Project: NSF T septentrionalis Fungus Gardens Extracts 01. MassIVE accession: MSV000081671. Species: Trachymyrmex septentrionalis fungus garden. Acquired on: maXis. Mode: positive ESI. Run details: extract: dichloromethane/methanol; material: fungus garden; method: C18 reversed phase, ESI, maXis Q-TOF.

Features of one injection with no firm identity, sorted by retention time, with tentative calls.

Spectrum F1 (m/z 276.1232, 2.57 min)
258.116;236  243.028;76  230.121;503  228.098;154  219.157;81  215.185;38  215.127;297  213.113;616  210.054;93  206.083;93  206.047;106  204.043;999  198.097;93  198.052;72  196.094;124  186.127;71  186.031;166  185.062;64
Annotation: Tentative composition C15H18NO4+. A better scan would help confirm this.

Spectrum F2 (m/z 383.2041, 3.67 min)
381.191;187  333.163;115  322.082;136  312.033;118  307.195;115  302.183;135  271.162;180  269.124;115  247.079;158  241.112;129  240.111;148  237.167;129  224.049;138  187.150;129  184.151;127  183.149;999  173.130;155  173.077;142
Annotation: Tentative composition C20H31O7+. A better scan would help confirm this. Much of the strong signal is not assigned to this ion.

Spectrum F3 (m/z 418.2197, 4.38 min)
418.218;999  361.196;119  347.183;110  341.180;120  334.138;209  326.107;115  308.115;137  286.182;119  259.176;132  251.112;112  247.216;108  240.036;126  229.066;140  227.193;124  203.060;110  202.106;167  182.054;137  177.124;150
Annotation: Tentative composition C21H33NNaO6+. This ion alone may not settle the call.

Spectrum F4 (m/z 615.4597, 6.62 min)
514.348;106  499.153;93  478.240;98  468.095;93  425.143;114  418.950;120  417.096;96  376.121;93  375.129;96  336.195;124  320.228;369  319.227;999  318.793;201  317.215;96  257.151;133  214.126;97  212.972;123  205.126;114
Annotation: The ion is C36H64NaO6+. A better scan would help confirm this.

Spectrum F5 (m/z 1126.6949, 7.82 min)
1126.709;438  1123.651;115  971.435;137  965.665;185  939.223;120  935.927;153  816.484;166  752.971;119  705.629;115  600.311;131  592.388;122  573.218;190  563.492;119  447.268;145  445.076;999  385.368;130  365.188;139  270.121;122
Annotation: Tentative composition C54H106NNaO19P+. This ion alone may not settle the call.
Peak assignments: 1126.709 C54H106NNaO19P+ (precursor) | 447.268 C33H35O+ | 385.368 C24H49O3+

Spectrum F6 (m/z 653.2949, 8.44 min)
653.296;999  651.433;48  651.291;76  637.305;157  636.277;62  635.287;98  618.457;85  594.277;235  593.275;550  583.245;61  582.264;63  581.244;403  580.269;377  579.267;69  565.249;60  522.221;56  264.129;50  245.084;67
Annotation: Tentative composition C37H41N4O7+.
Peak assignments: 653.296 C37H41N4O7+ (precursor) | 635.287 C37H39N4O6+ (H2O lost) | 593.275 C35H37N4O5+ (C2H4O2 lost) | 583.245 C34H35N2O7+ (C3H6N2 lost) | 582.264 C37H34N4O3+• | 580.269 C36H38NO6+ (CH3N3O lost) | 522.221 C28H32N3O7+ | 245.084 C17H11NO+•
